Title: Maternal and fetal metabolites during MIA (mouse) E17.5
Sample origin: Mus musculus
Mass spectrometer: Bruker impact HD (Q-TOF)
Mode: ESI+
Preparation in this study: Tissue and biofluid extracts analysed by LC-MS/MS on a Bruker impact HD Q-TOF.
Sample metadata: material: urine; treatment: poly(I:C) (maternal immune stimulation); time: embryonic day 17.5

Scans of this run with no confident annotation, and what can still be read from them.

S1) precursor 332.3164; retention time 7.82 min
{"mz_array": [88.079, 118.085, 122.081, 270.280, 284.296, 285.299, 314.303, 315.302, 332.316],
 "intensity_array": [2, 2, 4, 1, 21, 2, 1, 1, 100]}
Best ion formula, uncertain: C19H42NO3+. This scan alone may not settle the call.
Peak assignments: 332.316 precursor; 314.303 C19H40NO2+ (H2O lost); 284.296 C18H38NO+ (CH4O2 lost); 270.280 C17H36NO+ (C2H6O2 lost); 122.081 C4H12NO3+; 118.085 C5H12NO2+

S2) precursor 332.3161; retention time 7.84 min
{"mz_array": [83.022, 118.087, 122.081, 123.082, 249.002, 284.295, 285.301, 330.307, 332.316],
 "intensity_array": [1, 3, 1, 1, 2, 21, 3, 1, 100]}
Best ion formula, uncertain: C19H42NO3+. This scan alone may not settle the call.
Peak assignments: 332.316 precursor; 284.295 C18H38NO+ (CH4O2 lost); 122.081 C4H12NO3+; 118.087 C5H12NO2+

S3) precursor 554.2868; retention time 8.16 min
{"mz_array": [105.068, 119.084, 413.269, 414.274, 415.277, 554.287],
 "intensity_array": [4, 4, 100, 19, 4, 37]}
Best ion formula, uncertain: C26H46NNaO8P+.

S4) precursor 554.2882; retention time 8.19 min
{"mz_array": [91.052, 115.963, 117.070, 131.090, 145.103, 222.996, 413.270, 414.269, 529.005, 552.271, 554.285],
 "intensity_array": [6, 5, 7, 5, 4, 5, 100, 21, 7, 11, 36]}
Best ion formula, uncertain: C26H46NNaO8P+.
Peak assignments: 554.285 precursor; 117.070 C9H9+

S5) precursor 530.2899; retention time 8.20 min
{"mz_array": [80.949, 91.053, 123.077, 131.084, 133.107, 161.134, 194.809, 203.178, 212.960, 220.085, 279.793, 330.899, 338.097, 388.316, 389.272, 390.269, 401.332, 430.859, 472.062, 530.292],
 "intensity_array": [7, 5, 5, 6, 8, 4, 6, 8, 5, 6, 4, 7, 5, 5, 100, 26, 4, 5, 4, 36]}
Best ion formula, uncertain: C26H45NO8P+.
Peak assignments: 530.292 precursor; 203.178 C15H23+; 161.134 C12H17+

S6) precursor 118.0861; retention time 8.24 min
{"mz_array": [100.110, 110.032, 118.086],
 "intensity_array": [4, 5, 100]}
Best ion formula, uncertain: C5H12NO2+. This scan alone may not settle the call.

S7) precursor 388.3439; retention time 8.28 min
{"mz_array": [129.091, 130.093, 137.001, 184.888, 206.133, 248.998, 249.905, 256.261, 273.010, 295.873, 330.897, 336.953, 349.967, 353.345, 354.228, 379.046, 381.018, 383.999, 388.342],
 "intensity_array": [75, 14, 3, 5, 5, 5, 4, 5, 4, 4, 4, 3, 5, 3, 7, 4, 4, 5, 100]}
Best ion formula, uncertain: C22H46NO4+. This scan alone may not settle the call.
Peak assignments: 388.342 precursor; 129.091 C7H13O2+

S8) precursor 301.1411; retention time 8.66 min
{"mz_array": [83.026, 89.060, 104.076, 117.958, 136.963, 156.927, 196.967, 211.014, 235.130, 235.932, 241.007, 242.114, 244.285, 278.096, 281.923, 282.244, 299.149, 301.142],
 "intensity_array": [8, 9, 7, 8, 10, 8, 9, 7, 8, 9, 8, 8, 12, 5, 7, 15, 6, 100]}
Ion formula C16H22NaO4+; adduct and structure open. This ion alone may not settle the call.
